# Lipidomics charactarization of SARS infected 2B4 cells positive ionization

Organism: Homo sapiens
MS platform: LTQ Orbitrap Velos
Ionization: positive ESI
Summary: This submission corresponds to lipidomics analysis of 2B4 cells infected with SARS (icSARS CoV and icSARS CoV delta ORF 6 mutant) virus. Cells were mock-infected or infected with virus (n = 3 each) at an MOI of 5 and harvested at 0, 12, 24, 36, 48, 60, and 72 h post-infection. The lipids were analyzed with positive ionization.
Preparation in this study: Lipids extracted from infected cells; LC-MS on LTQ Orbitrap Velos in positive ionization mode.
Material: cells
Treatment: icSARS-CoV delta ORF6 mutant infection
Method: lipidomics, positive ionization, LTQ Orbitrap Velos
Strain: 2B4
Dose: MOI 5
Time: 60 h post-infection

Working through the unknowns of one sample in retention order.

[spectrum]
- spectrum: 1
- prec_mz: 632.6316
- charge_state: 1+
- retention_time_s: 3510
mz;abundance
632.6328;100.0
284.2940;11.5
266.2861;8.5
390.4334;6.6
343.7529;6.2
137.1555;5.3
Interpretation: Best ion formula, uncertain: C42H82NO2+.

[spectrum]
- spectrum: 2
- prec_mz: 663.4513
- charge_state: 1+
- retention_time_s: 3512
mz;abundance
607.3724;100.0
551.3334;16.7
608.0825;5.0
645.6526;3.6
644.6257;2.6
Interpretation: Ion formula C42H64O4P+; adduct and structure open. This scan alone may not settle the call. Much of the strong signal is not assigned to this ion.

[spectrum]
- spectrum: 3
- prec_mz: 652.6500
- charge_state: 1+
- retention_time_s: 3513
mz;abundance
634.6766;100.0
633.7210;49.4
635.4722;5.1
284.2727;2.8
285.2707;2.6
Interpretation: Best ion formula, uncertain: C42H84NO3+. What was isolated is the M+2 isotope of that ion.

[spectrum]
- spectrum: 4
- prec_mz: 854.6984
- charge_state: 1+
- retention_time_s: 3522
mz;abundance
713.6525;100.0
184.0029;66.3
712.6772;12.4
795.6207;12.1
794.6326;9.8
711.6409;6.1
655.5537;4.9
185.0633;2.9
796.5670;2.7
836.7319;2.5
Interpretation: Best ion formula, uncertain: C50H97NO7P+. This scan alone may not settle the call.

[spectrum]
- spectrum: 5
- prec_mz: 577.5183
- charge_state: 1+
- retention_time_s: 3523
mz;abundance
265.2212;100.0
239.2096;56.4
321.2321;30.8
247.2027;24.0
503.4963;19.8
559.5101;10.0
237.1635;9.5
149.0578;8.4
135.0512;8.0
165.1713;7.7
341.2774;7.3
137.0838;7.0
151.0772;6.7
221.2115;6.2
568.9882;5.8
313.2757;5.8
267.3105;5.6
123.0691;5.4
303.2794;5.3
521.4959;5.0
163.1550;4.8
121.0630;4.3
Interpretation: Best ion formula, uncertain: C37H69O4+. Much of the strong signal is not assigned to this ion.

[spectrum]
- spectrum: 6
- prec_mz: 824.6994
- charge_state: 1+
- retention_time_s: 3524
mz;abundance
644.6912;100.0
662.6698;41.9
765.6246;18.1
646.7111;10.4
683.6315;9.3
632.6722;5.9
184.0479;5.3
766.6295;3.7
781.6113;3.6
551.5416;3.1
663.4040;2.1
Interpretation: Best ion formula, uncertain: C49H94NO8+. This scan alone may not settle the call.

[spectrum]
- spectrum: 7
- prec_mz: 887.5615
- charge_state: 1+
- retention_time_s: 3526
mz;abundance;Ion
627.5683;100.0;
282.9609;47.0;
605.5834;22.3;
503.4291;15.2;C29H59O6+
502.4811;14.5;
869.7015;5.7;
645.5741;4.8;
341.3059;3.9;
343.3038;3.0;
603.3620;2.9;
385.2449;2.7;
Interpretation: Ion C45H85NaO13P+, likely [M+Na]+ of C45H85O13P; structure open. This scan alone may not settle the call. Confidence 0.79.

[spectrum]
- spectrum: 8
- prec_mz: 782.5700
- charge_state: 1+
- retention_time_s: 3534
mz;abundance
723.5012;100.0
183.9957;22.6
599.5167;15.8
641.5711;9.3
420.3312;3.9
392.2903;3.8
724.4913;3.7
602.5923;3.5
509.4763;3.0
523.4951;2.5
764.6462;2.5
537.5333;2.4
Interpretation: Best ion formula, uncertain: C42H82NNaO8P+. Much of the strong signal is not assigned to this ion.

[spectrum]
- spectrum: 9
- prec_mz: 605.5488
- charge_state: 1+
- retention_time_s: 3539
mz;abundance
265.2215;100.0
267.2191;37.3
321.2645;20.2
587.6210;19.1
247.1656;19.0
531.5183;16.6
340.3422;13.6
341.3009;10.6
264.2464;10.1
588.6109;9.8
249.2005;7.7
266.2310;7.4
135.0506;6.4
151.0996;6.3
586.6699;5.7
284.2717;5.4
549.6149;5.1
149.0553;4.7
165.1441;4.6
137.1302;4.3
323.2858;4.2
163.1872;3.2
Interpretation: Ion formula C39H73O4+; adduct and structure open. This scan alone may not settle the call. Much of the strong signal is not assigned to this ion.

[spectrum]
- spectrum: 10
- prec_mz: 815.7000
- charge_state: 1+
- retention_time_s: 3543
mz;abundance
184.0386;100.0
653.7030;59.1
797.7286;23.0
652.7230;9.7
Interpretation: Best ion formula, uncertain: C47H96N2O6P+.

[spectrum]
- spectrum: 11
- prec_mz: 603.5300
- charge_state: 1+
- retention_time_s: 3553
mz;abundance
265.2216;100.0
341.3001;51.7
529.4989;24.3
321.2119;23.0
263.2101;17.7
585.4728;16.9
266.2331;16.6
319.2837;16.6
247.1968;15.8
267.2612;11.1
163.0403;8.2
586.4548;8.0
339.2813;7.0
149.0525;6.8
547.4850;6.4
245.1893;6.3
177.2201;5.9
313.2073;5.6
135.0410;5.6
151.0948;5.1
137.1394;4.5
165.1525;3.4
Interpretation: Best ion formula, uncertain: C39H71O4+. This scan alone may not settle the call.

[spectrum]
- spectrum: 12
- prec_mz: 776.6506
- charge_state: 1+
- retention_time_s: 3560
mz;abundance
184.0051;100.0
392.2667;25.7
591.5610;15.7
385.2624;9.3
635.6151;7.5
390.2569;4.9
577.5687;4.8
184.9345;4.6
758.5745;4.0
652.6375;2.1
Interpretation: Best ion formula, uncertain: C44H91NO7P+. This scan alone may not settle the call. Much of the strong signal is not assigned to this ion.

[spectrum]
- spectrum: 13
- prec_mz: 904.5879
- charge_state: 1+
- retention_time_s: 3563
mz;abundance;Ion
184.0240;100.0;C7H6NO5+
605.6119;42.9;
845.6867;42.1;
768.6660;37.3;
603.7004;13.3;
817.5968;12.6;C45H86O10P+ (loss of C2HNO3)
887.8554;12.6;
763.6026;11.9;C46H84O6P+ (loss of CH3NO7)
886.7471;9.5;
844.8453;8.2;
592.4985;7.7;
631.7350;6.8;
822.7502;6.7;
286.9559;5.8;
577.5538;5.0;C38H73O3+
721.6108;5.0;
773.7236;4.8;
184.9029;4.7;
604.5497;4.2;C35H74NO6+
819.6451;4.1;
816.5062;3.3;
607.7856;3.2;
Interpretation: Best ion formula, uncertain: C47H87NO13P+. Confidence 0.58.

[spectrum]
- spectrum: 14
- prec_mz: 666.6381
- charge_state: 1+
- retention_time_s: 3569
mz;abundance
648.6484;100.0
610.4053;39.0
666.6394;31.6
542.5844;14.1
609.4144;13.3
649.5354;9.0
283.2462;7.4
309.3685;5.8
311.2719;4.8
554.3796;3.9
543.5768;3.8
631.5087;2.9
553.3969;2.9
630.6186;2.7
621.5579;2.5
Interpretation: Best ion formula, uncertain: C42H84NO4+. Much of the strong signal is not assigned to this ion.

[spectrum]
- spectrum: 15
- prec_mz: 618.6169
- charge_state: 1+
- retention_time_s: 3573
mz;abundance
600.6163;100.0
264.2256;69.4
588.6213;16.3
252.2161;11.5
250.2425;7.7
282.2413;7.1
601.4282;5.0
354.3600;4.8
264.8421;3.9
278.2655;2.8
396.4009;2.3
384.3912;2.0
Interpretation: Ion formula C41H80NO2+; adduct and structure open. This scan alone may not settle the call. Much of the strong signal is not assigned to this ion.

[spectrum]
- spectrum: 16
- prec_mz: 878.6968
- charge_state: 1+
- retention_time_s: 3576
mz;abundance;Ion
184.0043;100.0;
737.6564;63.6;C46H90O4P+ (loss of C6H7NO3)
819.6655;41.6;C50H92O6P+ (loss of C2H5NO)
579.5605;19.8;
605.5781;17.2;
577.5230;15.2;C40H67NO+•
861.6456;4.7;
761.6886;4.7;
742.6025;4.1;
747.6749;4.0;C48H92O3P+ (loss of C4H5NO4)
796.6686;3.6;
578.6251;3.4;
791.5654;3.4;
860.4799;3.2;
818.7103;2.9;
603.5797;2.7;
Interpretation: Best ion formula, uncertain: C52H97NO7P+. This scan alone may not settle the call. Confidence 0.79.

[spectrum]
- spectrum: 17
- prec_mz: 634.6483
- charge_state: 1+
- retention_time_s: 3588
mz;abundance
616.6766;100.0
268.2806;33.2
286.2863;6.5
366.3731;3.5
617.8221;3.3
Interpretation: Best ion formula, uncertain: C42H84NO2+. This scan alone may not settle the call. Much of the strong signal is not assigned to this ion.

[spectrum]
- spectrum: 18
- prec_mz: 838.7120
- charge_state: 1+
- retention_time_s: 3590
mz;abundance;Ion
658.6984;100.0;
676.7048;43.1;
660.7224;11.2;
653.6031;8.3;
646.7220;6.1;C45H92N+ (loss of C5H4O8)
778.6805;5.5;
779.6785;4.9;C48H91O7+ (loss of C2H5NO)
659.3671;4.9;
292.2947;3.7;
780.6340;3.2;
Interpretation: Ion formula C50H96NO8+; adduct and structure open. Likely class: Sphingolipids. This scan alone may not settle the call. Confidence 0.96.

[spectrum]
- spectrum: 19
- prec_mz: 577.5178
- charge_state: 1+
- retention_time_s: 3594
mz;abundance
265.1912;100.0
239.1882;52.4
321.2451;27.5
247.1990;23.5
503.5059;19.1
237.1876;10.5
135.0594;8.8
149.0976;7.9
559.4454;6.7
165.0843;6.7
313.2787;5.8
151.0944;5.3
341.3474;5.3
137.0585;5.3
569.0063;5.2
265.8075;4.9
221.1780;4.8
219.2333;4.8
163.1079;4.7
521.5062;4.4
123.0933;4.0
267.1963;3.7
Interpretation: Best ion formula, uncertain: C37H69O4+. This scan alone may not settle the call.

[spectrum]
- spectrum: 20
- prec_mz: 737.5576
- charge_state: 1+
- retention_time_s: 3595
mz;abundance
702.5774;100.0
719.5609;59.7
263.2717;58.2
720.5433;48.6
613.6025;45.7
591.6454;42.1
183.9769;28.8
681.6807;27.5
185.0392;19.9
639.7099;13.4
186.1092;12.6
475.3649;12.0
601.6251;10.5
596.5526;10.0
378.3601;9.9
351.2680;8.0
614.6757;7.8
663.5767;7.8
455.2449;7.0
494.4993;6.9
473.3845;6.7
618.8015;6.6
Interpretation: Best ion formula, uncertain: C42H78N2O6P+. This scan alone may not settle the call. Much of the strong signal is not assigned to this ion.

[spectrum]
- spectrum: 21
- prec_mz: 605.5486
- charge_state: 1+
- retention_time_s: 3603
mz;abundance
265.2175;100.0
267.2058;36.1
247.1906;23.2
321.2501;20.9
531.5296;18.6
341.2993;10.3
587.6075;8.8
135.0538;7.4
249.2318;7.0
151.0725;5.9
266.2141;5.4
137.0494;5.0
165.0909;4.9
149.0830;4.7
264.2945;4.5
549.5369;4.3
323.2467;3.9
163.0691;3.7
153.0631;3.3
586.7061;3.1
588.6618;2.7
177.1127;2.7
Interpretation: Ion formula C39H73O4+; adduct and structure open. This scan alone may not settle the call.

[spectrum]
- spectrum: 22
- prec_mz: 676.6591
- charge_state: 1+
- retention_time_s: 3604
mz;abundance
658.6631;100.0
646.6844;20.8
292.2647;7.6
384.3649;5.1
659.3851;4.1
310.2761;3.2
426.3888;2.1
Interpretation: Best ion formula, uncertain: C44H86NO3+. Much of the strong signal is not assigned to this ion.
